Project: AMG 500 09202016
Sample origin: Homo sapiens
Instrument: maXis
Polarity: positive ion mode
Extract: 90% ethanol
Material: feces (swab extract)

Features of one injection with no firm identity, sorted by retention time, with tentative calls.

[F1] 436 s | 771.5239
227.2005=56 [C14H27O2+]
228.2061=39
255.2332=8
413.2471=17 [C29H33O2+]
457.2776=18
458.2762=7
469.3096=6
487.3228=10 [C24H48NaO8+]
517.2935=12
518.3041=8
545.3304=101
546.3379=25
571.3482=12
573.3666=9
767.5721=9
768.5684=13
769.5581=9
771.5236=999 [C40H76NaO12+ (precursor)]
Best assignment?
Best ion formula, uncertain: C40H76NaO12+.

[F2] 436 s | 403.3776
85.0984=51
89.0590=999
97.0746=139
113.1316=51 [C8H17+]
119.0819=55
125.1313=47 [C9H17+]
133.0850=212
134.0863=77
141.1639=133 [C10H21+]
151.0957=771 [C6H15O4+]
169.1930=60
173.1322=58
181.1053=51
183.2114=69
205.1041=64
332.3110=46
341.3392=55 [C22H45O2+ (loss of C2H6O2)]
401.3065=77
Best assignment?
Tentatively 2-[2-(2-octadecoxyethoxy)ethoxy]ethanol, CCCCCCCCCCCCCCCCCCOCCOCCOCCO or a related isomer (C24H50O4, [M+H]+). Class: Organooxygen compounds.
Possible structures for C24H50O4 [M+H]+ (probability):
  2-[2-(2-octadecoxyethoxy)ethoxy]ethanol, CCCCCCCCCCCCCCCCCCOCCOCCOCCO (0.55)
  CC(C)CCCCCCCCCCCCCCCOCCOCCOCCO (in silico) (0.04)
  not listed (0.41)

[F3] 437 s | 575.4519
81.0701=11
95.0836=14
155.1424=10
171.1387=168
172.1409=13
199.1692=938 [C12H23O2+]
200.1720=109
201.1755=12
227.2005=999 [C14H27O2+]
228.2026=136
229.2076=17
255.2318=224 [C16H31O2+]
256.2379=25
Best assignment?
[M+H]+ of C32H62O8; probably CCCCCCCCCCCC(=O)OCCOCCOCCOCCOCCOC(=O)CCCCCCCCC or a near isomer. Class: Glycerolipids.
Possible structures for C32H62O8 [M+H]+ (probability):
  CCCCCCCCCCCC(=O)OCCOCCOCCOCCOCCOC(=O)CCCCCCCCC (0.71)
  not listed (0.29)

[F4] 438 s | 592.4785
81.0698=25
89.0584=33
117.0899=41 [C6H13O2+]
121.0990=20
136.1135=20
171.1381=218 [C10H19O2+]
172.1426=33
199.1689=859 [C12H23O2+]
200.1700=32
227.2005=999 [C14H27O2+]
228.2028=153
229.2081=21
255.2301=296
287.1429=19
294.1290=26
311.2996=42
312.2937=21
592.4760=93 [C32H66NO8+ (precursor)]
What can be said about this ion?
Ion C32H66NO8+, likely [M+NH4]+ of C32H62O8; structure open. This scan alone may not settle the call.
Possible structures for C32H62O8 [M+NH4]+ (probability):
  CCCCCCCCCCCCCC(=O)OCCOCCOCCOCCOCCOC(=O)CCCCCCC (in silico) (0.16)
  CCCCCCCCCCCC(=O)OCCOCCOCCOCCOCCOC(=O)CCCCCCCCC (0.03)
  not listed (0.81)

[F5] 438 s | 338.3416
81.0688=97 [C6H9+]
83.0844=99 [C6H11+]
85.1006=56 [C6H13+]
86.0592=93 [C4H8NO+]
95.0863=101 [C7H11+]
97.1006=120 [C7H13+]
111.1160=161 [C8H15+]
114.0922=77
121.1009=58 [C9H13+]
128.1079=66
137.1299=58
139.1084=58
149.1313=76 [C11H17+ (loss of C11H27NO)]
177.1667=51
303.3064=173
321.3138=337 [C22H41O+ (loss of NH3)]
322.3208=86
338.3426=999 [C22H44NO+ (precursor)]
What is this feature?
Likely the lipid FA 22:1 amide (C22H43NO, [M+H]+). This scan alone may not settle the call.

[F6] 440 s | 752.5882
199.1695=36
227.2003=999 [C14H27O2+]
228.2036=136
255.2319=35
557.3647=15
752.5885=219 [C40H82NO11+ (precursor)]
Annotation?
[M+NH4]+ of C40H78O11; probably CCCCCCCCCCCC(=O)OCCOCCOCCOCCOCCOCCOCCOCCOC(=O)CCCCCCCCCCC or a near isomer. Class: Glycerolipids.
Possible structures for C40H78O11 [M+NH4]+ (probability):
  CCCCCCCCCCCC(=O)OCCOCCOCCOCCOCCOCCOCCOCCOC(=O)CCCCCCCCCCC (0.79)
  not listed (0.21)

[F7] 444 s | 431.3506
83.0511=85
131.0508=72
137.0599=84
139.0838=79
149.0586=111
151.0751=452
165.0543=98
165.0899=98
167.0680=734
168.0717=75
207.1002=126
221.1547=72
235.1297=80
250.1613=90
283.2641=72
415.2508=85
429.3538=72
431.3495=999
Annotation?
The ion is C28H47O3+. This scan alone may not settle the call.

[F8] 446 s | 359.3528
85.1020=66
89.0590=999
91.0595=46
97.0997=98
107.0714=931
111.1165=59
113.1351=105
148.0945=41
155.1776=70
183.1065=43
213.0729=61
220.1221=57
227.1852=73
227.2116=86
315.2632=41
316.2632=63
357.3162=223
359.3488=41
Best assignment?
Best ion formula, uncertain: C22H47O3+. This scan alone may not settle the call.

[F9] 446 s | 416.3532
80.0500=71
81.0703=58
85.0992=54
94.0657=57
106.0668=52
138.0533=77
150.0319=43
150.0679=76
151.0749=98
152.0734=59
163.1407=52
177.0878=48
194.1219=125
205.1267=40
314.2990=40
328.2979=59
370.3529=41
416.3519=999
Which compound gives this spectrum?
Low-mass fragments fit 81.0703 C6H9+, 80.0500 C5H6N+.

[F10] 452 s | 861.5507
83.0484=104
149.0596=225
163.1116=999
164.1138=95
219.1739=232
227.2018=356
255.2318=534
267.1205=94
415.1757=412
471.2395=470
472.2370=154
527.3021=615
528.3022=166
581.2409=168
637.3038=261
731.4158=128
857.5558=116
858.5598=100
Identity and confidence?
Low-mass fragments fit 163.1116 C11H15O+.

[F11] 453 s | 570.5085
81.0705=115 [C6H9+]
83.0856=43 [C6H11+]
95.0852=72 [C7H11+]
96.0809=55 [C6H10N+]
262.2545=246
263.2501=55
272.2567=71 [C16H34NO2+]
280.2627=229 [C18H34NO+]
281.2668=82
298.2736=116 [C18H36NO2+]
314.2673=55 [C18H36NO3+]
534.4835=137
535.4910=47
552.4979=999 [C34H66NO4+ (loss of H2O)]
553.5010=346
554.5090=57
568.4456=68
570.5128=364 [C34H68NO5+ (precursor)]
Annotation?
Ion C34H68NO5+, likely [M+H]+ of C34H67NO5; structure open.

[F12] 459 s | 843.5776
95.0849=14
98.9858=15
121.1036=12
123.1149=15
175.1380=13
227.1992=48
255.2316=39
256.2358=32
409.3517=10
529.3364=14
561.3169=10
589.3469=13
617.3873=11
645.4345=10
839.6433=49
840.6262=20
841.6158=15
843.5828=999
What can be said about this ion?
Low-mass fragments fit 95.0849 C7H11+.

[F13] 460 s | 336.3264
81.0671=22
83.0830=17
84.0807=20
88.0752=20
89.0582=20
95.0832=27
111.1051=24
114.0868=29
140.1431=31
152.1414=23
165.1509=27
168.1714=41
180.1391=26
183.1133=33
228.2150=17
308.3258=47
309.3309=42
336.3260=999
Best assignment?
Best ion formula, uncertain: C22H42NO+. Possibly formed in the source.

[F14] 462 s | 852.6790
149.0211=12
171.1379=164 [C10H19O2+]
199.1671=16
227.2000=225 [C14H27O2+]
228.2070=31
255.2323=271 [C16H31O2+]
256.2357=32
283.2667=7
311.2940=117 [C20H39O2+]
312.2945=28
315.2497=6
605.1232=6
807.6204=6
807.9967=10
809.0087=6
848.5866=12
849.5649=6
852.6782=999 [C46H94NO12+ (precursor)]
What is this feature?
Ion C46H94NO12+, likely [M+NH4]+ of C46H90O12; structure open. Class: Glycerolipids. This scan alone may not settle the call.
Possible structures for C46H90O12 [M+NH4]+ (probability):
  CCCCCCCCCCCCCCCC(=O)OCCOCCOCCOCCOCCOCCOCCOCCOCCOC(=O)CCCCCCCCCCC (0.39)
  CCCCCCCCCCCCCC(=O)OCCOCCOCCOCCOCCOCCOCCOCCOCCOC(=O)CCCCCCCCCCCCC (in silico) (0.05)
  not listed (0.56)

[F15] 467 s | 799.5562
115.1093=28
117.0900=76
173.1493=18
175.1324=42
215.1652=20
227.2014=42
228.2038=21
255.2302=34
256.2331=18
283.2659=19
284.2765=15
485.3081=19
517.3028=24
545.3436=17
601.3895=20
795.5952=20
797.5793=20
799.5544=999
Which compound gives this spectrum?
No confident match or formula.

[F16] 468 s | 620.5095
199.1692=45 [C12H23O2+]
227.2004=999 [C14H27O2+]
228.2040=120
229.2078=14
255.2315=36
425.2866=24
620.5090=49 [C34H70NO8+ (precursor)]
Best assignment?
Tentatively CCCCCCCCCCCC(=O)OCCOCCOCCOCCOCCOC(=O)CCCCCCCCCCC or a related isomer (C34H66O8, [M+NH4]+). Class: Fatty Acyls.
Possible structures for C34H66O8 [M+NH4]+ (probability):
  CCCCCCCCCCCC(=O)OCCOCCOCCOCCOCCOC(=O)CCCCCCCCCCC (0.57)
  not listed (0.43)

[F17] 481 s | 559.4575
81.0693=31
85.1029=28
109.1025=38
124.0867=37
171.1385=307 [C10H19O2+]
199.1687=134 [C12H23O2+]
227.2010=999 [C14H27O2+]
228.2060=188
252.2683=47
255.2331=196
270.2804=83
283.2623=294 [C18H35O2+]
284.2697=109
520.5049=30
538.5222=215
539.5304=168
556.5338=137
557.5275=53
Which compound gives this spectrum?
Tentatively CCCCCCCCCCCC(=O)OCCOCCOCCOCCOC(=O)CCCCCCCCCCC or a related isomer (C32H62O7, [M+H]+). This scan alone may not settle the call.
Possible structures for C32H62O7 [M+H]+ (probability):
  CCCCCCCCCCCC(=O)OCCOCCOCCOCCOC(=O)CCCCCCCCCCC (0.62)
  not listed (0.38)

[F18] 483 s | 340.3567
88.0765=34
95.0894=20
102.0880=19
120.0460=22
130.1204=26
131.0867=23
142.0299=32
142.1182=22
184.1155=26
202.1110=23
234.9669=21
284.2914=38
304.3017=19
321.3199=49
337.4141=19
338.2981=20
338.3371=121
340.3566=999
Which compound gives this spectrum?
Best ion formula, uncertain: C22H46NO+. This scan alone may not settle the call.

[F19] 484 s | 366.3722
81.0694=154 [C6H9+]
83.0851=112 [C6H11+]
85.0964=108
95.0857=200 [C7H11+]
97.1018=154 [C7H13+]
109.1009=103 [C8H13+]
111.1168=106 [C8H15+]
121.0990=103
123.1152=134
135.1159=168 [C10H15+]
142.1225=95 [C8H16NO+]
171.1443=103
177.1631=118 [C13H21+ (loss of C11H27NO)]
226.2169=217 [C14H28NO+ (loss of C10H20)]
297.2919=134
331.3346=220 [C24H43+ (loss of H2O + NH3)]
349.3464=412 [C24H45O+ (loss of NH3)]
366.3737=999 [C24H48NO+ (precursor)]
Best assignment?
Tentatively the lipid FA 24:1 amide (C24H47NO, [M+H]+).

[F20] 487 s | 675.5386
81.0707=10
95.0866=15
109.1022=17
227.2004=944 [C14H27O2+]
228.2037=137
229.2102=11
255.2314=999 [C16H31O2+]
256.2346=149
257.2360=14
283.2664=10
What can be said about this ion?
Best ion formula, uncertain: C38H75O9+. This ion alone may not settle the call.

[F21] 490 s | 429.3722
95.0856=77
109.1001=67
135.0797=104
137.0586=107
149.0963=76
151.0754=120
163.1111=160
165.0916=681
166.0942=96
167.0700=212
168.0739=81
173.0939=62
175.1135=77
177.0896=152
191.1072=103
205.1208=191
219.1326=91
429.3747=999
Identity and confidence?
Low-mass fragments fit 151.0754 C9H11O2+, 149.0963 C10H13O+, 95.0856 C7H11+.

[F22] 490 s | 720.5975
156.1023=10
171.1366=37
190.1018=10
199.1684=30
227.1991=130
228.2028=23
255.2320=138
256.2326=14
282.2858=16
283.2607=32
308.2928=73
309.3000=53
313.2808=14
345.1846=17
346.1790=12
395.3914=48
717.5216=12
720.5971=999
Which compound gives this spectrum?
Best ion formula, uncertain: C40H82NO9+.

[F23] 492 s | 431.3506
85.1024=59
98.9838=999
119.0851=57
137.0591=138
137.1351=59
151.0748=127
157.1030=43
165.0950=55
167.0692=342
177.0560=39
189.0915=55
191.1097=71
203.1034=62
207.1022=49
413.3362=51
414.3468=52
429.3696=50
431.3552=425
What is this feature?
Best ion formula, uncertain: C28H47O3+. This scan alone may not settle the call.

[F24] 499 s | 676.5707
81.0699=24 [C6H9+]
94.0645=32 [C6H8N+]
177.0856=36
177.1106=24
199.1724=59
200.1531=22
210.1756=22
227.2010=250 [C14H27O2+]
240.2376=22
255.2314=311 [C16H31O2+]
256.2320=52
283.2644=27
300.2955=30
307.2752=23
311.2963=39
387.3098=23 [C22H43O5+]
395.3881=26 [C26H51O2+]
676.5705=999 [C38H78NO8+ (precursor)]
What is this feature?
Best ion formula, uncertain: C38H78NO8+. This scan alone may not settle the call.

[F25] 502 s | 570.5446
81.0701=53 [C6H9+]
83.0842=84
95.0859=75 [C7H11+]
97.1013=74 [C7H13+]
109.0990=68
254.2863=66
266.2833=334 [C18H36N+]
267.2863=52
268.2603=53
284.2958=569
285.2997=218
534.5253=191 [C35H68NO2+ (loss of 2 H2O)]
535.5303=80
550.5114=56
552.5344=999 [C35H70NO3+ (loss of H2O)]
553.5363=330
554.5444=94
570.5444=803 [C35H72NO4+ (precursor)]
Best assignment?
Best ion formula, uncertain: C35H72NO4+. This scan alone may not settle the call.
